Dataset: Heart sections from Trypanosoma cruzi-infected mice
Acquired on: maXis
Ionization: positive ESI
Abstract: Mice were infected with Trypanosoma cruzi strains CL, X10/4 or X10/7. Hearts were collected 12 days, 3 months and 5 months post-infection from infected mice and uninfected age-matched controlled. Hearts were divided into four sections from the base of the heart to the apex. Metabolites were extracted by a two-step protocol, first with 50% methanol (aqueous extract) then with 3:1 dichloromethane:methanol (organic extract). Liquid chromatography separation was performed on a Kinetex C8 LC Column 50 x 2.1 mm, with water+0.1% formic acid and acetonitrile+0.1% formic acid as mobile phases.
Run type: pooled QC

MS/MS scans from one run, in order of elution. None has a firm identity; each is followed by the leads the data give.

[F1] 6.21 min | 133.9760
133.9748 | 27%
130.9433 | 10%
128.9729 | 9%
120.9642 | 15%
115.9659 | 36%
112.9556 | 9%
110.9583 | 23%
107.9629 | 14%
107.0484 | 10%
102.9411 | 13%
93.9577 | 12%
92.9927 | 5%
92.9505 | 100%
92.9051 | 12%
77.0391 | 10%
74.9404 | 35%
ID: Reads as inorganic or metal-containing ion.

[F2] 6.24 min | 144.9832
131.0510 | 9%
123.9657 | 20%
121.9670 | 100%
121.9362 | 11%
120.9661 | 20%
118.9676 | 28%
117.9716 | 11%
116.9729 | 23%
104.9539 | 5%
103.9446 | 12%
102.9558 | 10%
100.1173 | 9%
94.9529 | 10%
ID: Reads as inorganic or metal-containing ion.

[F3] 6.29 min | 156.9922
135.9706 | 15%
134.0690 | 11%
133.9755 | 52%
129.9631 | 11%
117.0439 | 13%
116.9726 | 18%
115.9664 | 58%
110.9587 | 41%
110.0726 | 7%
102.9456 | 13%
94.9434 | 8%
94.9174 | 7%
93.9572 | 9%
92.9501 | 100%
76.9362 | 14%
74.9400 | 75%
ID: Reads as inorganic or metal-containing ion.

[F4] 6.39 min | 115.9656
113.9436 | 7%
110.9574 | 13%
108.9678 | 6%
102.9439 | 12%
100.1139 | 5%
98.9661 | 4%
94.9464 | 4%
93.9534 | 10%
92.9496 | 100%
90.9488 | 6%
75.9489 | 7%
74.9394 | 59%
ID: Reads as inorganic or metal-containing ion.

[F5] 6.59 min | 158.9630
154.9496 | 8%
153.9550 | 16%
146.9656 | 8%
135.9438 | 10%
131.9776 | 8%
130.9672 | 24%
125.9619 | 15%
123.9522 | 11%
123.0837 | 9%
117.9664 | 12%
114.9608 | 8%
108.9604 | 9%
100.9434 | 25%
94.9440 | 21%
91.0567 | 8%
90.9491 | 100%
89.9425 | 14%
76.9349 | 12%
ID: Reads as inorganic or metal-containing ion. This scan alone may not settle the call.

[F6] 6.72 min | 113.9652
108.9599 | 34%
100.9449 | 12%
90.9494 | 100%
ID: Reads as iron adduct ion (FeC2H4NO+). This scan alone may not settle the call.

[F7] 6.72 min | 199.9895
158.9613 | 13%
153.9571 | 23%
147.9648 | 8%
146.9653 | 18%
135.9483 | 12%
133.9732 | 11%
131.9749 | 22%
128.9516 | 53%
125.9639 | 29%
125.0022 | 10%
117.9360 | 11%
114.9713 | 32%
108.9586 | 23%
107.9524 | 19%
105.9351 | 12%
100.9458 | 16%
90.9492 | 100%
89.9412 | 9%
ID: Reads as inorganic or metal-containing ion.

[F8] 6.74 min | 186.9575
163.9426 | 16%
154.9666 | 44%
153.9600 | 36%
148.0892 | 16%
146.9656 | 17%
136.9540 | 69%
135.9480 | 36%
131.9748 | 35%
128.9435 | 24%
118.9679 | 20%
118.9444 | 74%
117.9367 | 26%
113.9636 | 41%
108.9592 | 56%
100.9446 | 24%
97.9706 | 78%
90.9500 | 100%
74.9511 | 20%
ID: Reads as inorganic or metal-containing ion.

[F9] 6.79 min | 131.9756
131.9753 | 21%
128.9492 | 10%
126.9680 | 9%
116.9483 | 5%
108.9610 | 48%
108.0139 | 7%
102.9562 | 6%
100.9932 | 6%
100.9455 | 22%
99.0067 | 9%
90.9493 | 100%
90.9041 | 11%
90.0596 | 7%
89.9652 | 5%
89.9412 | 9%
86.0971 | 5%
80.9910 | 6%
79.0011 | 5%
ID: Reads as inorganic or metal-containing ion.

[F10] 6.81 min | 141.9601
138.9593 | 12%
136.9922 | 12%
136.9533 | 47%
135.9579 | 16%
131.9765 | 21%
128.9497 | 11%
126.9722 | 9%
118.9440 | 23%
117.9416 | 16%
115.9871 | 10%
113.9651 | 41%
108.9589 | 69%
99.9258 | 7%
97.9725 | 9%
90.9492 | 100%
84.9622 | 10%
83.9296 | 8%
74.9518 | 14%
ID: Reads as inorganic or metal-containing ion.

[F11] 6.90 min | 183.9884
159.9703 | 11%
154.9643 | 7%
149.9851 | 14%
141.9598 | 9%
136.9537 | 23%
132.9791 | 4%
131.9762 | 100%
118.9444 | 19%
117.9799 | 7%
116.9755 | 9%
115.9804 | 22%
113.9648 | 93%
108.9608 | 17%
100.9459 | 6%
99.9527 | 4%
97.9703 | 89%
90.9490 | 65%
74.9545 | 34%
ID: Reads as inorganic or metal-containing ion.

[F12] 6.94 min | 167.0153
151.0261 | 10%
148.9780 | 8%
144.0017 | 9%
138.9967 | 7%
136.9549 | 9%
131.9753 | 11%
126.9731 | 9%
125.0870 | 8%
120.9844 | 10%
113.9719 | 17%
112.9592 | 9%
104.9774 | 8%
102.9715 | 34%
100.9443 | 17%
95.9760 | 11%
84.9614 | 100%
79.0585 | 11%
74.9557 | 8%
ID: Reads as inorganic or metal-containing ion. This scan alone may not settle the call.

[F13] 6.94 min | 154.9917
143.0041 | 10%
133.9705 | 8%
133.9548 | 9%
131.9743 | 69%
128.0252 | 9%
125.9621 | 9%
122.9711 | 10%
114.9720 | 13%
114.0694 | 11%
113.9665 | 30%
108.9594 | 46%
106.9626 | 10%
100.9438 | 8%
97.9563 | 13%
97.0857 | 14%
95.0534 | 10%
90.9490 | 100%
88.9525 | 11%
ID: Reads as inorganic or metal-containing ion. This scan alone may not settle the call.

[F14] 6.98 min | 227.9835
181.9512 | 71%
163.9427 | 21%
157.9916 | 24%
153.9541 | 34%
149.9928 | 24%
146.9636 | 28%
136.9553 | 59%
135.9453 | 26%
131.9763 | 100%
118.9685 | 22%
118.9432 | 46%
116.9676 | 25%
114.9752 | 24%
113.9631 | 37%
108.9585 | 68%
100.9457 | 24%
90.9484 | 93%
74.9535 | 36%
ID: Reads as inorganic or metal-containing ion.
